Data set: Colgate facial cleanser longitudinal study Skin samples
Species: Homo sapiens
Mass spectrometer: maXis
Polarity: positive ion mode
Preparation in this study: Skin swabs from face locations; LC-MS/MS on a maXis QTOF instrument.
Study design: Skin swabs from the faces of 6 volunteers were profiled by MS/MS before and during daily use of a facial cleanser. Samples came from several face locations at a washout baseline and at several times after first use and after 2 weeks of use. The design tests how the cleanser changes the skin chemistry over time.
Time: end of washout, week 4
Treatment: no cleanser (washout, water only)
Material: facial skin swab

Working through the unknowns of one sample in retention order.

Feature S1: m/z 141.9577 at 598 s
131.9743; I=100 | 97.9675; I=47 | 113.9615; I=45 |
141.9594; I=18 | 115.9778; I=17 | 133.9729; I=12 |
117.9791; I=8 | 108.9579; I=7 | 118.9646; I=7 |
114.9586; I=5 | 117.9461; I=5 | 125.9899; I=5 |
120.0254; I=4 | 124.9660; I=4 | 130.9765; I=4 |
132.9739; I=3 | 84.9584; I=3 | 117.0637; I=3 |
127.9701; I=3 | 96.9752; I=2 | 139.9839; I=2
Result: Reads as inorganic or metal-containing ion.

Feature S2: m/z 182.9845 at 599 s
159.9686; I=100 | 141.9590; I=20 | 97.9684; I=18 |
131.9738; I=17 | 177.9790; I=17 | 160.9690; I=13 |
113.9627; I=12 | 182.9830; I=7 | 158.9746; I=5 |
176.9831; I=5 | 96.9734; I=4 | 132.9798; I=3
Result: Reads as inorganic or metal-containing ion.

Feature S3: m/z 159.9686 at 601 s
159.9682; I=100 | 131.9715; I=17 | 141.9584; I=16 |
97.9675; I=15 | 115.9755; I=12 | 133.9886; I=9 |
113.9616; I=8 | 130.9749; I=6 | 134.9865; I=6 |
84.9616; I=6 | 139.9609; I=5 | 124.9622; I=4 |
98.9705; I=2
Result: Reads as inorganic or metal-containing ion.

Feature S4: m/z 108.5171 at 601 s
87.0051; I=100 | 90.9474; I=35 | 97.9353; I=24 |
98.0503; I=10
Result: Reads as inorganic or metal-containing ion. A better scan would help confirm this.
